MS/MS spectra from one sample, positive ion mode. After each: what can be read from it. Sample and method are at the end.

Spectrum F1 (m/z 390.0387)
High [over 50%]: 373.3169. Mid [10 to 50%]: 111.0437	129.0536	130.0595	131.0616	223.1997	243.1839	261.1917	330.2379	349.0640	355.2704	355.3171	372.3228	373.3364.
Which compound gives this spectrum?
No annotation. It comes off at 3.5 min.

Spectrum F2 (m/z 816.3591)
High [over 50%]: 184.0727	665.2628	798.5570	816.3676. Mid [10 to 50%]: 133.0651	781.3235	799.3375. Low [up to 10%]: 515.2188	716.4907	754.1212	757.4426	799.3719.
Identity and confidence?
Mass differences fit NH3 to 799.3375, H2O + NH3 to 781.3235. It comes off at 3.8 min.

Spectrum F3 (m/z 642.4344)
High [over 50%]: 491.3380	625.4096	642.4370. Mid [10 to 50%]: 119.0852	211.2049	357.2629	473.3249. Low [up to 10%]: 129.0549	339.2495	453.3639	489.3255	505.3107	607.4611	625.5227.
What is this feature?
Mass differences fit NH3 to 625.4096. Low-mass fragments fit 119.0852 C9H11+. It comes off at 4.3 min.

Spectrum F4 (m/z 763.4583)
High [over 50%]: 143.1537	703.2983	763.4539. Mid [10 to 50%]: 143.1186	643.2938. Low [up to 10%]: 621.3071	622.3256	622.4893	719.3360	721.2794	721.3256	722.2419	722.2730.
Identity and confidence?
Low-mass fragments fit 143.1537 C8H19N2+, 143.1186 C7H15N2O+. It comes off at 4.8 min.

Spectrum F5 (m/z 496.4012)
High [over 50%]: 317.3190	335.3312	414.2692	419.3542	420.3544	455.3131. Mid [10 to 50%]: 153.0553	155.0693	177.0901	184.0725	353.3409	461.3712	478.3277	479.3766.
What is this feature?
Mass differences fit NH3 to 479.3766. Low-mass fragments fit 153.0553 C8H9O3+. It comes off at 5.0 min.

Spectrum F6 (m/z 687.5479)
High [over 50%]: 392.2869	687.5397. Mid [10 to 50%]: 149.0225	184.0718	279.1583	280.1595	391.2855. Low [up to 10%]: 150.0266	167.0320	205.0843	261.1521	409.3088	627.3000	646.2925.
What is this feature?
Best ion formula, uncertain: C38H76N2O6P+. It comes off at 5.0 min.

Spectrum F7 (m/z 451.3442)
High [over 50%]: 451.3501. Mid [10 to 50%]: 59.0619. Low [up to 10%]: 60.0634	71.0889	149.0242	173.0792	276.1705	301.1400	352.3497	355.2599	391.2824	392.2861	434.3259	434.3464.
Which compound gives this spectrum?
No confident match or formula. It comes off at 5.2 min.

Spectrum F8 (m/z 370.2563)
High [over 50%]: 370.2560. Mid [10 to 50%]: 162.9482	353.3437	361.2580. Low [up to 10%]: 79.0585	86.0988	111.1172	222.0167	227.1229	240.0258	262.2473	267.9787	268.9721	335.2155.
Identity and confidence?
Low-mass fragments fit 111.1172 C8H15+. It comes off at 5.3 min.

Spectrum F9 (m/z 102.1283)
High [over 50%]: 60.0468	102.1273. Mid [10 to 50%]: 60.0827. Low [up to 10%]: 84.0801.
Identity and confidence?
Best ion formula, uncertain: C6H16N+. It comes off at 5.5 min.

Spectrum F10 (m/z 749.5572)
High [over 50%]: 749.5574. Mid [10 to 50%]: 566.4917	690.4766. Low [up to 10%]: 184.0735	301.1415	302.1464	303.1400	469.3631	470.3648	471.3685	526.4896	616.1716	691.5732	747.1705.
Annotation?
Ion formula C41H79N2NaO6P+; adduct and structure open. It comes off at 5.6 min.

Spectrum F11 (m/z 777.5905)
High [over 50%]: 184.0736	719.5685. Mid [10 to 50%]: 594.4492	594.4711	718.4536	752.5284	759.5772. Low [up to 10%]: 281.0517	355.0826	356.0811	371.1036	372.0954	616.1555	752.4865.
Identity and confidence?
Probably SM 40:6;O2, C45H81N2O6P, as [M+H]+. It comes off at 5.6 min.

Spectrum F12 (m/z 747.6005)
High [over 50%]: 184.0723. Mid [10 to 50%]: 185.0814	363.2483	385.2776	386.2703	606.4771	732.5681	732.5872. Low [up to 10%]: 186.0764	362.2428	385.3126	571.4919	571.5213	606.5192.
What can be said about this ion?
A weak lead: SM 36:1;O3, C41H83N2O7P, [M+H]+. Estimated probability 0.60. It comes off at 6.1 min.
Peak formulas, by exact mass: 184.0723: C5H15NO4P+ | 185.0814: C9H13O4+ | 385.3126: C26H41O2+ | 386.2703: C24H36NO3+ | 571.5213: C35H72O3P+ | 606.5192: C34H73NO5P+

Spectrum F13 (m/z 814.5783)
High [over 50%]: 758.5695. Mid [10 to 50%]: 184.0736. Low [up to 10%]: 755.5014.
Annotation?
Best ion formula, uncertain: C46H82NNaO7P+. This ion alone may not settle the call. It comes off at 6.6 min.

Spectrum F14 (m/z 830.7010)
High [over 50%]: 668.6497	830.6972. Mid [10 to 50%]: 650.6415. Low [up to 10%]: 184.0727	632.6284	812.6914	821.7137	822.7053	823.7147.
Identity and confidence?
Mass differences fit C6H10O5 to 668.6497, C6H12O6 to 650.6415. It comes off at 8.2 min.

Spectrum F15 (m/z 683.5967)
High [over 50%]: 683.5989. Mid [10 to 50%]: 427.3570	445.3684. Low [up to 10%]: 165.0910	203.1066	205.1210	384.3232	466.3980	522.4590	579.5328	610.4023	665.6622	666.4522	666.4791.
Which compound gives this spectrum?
Formula candidates: C45H79O4+, score 0.43. It comes off at 8.8 min.

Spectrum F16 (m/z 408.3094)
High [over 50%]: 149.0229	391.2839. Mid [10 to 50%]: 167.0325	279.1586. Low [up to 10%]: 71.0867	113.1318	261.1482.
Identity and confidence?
Likely formula C24H38O4 ([M+NH4]+, ion C24H42NO4+). Likely class: Benzene and substituted derivatives. Estimated probability 0.87. It comes off at 8.9 min.
Peak formulas, by exact mass: 149.0229: C8H5O3+ | 279.1586: C16H23O4+ | 391.2839: C24H39O4+
Possible structures for C24H38O4 [M+NH4]+ (probability): 0.30 Bis(2-ethylhexyl) terephthalate, CCCCC(CC)COC(=O)c1ccc(C(=O)OCC(CC)CCCC)cc1 | 0.09 bis(2-ethylhexyl) benzene-1,3-dicarboxylate, CCCCC(CC)COC(=O)c1cccc(C(=O)OCC(CC)CCCC)c1 | 0.06 dioctyl benzene-1,4-dicarboxylate, CCCCCCCCOC(=O)c1ccc(C(=O)OCCCCCCCC)cc1 | 0.04 bis(6-methylheptyl) benzene-1,3-dicarboxylate, CC(C)CCCCCOC(=O)c1cccc(C(=O)OCCCCCC(C)C)c1 | 0.04 dioctyl benzene-1,3-dicarboxylate, CCCCCCCCOC(=O)c1cccc(C(=O)OCCCCCCCC)c1 | 0.47 none of these

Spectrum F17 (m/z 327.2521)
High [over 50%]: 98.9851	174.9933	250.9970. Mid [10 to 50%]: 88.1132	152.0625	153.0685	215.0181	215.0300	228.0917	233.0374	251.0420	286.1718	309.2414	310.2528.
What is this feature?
Best ion formula, uncertain: C19H35O4+. The call may need more than this one scan. It comes off at 9.0 min.

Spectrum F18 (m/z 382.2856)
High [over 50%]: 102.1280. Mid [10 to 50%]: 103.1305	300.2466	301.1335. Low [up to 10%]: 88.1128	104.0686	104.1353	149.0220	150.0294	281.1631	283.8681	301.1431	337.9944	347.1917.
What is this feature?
Low-mass fragments fit 150.0294 C6H4N3O2+, 102.1280 C6H16N+, 88.1128 C5H14N+. It comes off at 9.1 min.

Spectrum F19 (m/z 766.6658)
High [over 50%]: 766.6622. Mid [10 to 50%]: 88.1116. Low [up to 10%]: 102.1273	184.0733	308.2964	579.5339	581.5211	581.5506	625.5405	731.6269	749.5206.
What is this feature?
Mass differences fit H2O + NH3 to 731.6269. Low-mass fragments fit 102.1273 C6H16N+, 88.1116 C5H14N+. It comes off at 9.1 min.

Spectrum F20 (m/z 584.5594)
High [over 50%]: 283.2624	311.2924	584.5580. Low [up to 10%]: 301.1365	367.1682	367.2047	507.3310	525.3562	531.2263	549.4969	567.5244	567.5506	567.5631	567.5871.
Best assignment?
Formula candidates: C36H74NO4+, score 0.57. If C36H74NO4+: fragments: 311.2924 C20H39O2+, 283.2624 C18H35O2+. It comes off at 9.2 min.

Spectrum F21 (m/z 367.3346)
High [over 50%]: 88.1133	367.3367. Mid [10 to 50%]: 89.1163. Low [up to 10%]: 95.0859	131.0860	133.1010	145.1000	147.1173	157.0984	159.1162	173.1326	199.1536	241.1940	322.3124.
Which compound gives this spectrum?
Low-mass fragments fit 159.1162 C12H15+, 147.1173 C11H15+, 88.1133 C5H14N+. It comes off at 9.3 min.

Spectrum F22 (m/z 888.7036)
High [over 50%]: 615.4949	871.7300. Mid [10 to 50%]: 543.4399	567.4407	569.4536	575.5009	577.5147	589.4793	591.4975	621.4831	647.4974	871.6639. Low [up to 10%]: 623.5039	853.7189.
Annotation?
Ion formula C57H94NO6+; adduct and structure open. Likely class: Glycerolipids. Estimated probability 0.98. It comes off at 9.5 min.
Peak formulas, by exact mass: 543.4399: C35H59O4+ | 567.4407: C37H59O4+ | 569.4536: C37H61O4+ | 575.5009: C37H67O4+ | 589.4793: C37H65O5+ | 591.4975: C37H67O5+ | 615.4949: C39H67O5+ | 623.5039: C41H67O4+

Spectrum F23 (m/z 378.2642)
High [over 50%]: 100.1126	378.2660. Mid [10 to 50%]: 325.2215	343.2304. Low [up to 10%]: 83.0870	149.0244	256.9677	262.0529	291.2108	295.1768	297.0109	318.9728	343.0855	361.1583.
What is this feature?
Best ion formula, uncertain: C22H36NO4+. The call may need more than this one scan. Estimated probability 0.69. It comes off at 9.6 min.
Peak formulas, by exact mass: 100.1126: C6H14N+ | 149.0244: C8H5O3+ | 378.2660: precursor
Possible structures for C22H35NO4 [M+H]+ (probability): 0.11 CCCCCCCCOC(=O)c1ccccc1C(=O)OCCN(CC)CC | 0.89 none of these

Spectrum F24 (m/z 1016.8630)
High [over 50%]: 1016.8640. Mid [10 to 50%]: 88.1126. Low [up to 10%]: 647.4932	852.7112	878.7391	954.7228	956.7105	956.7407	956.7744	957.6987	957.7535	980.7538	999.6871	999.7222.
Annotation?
Best ion formula, uncertain: C66H114NO6+. It comes off at 10.2 min.

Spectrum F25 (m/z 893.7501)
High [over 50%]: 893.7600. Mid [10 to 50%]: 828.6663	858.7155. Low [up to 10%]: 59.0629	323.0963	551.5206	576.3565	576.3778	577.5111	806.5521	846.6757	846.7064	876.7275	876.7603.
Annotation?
Ion formula C56H102NaO6+; adduct and structure open. This ion alone may not settle the call. It comes off at 10.6 min.

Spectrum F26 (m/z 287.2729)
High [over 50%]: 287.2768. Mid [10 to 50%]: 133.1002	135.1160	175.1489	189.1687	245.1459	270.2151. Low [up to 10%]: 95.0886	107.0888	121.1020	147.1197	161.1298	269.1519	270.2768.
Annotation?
Low-mass fragments fit 121.1020 C9H13+. It comes off at 10.6 min.

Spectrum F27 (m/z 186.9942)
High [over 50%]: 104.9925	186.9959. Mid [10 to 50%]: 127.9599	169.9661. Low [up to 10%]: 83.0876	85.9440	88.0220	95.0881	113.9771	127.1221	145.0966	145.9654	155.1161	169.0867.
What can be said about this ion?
Unknown. It comes off at 11.2 min.

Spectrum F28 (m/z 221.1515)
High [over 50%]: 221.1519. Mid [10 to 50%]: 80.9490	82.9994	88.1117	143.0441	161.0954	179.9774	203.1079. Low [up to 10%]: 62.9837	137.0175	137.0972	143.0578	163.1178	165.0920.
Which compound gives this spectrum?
Best ion formula, uncertain: C12H22NaO2+. The call may need more than this one scan. It comes off at 11.4 min.

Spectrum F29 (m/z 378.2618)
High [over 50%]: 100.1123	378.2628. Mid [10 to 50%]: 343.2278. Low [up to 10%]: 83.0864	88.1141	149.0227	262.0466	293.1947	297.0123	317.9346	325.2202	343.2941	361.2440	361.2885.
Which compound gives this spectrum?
Low-mass fragments fit 100.1123 C6H14N+, 83.0864 C6H11+. Formula candidates: C22H36NO4+, score 0.29. It comes off at 12.5 min.

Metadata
Source: Mus musculus
Treatment: high-fat diet plus streptozotocin
Material: plasma
Time: 16 weeks of age
Strain: C57BL/6
Title: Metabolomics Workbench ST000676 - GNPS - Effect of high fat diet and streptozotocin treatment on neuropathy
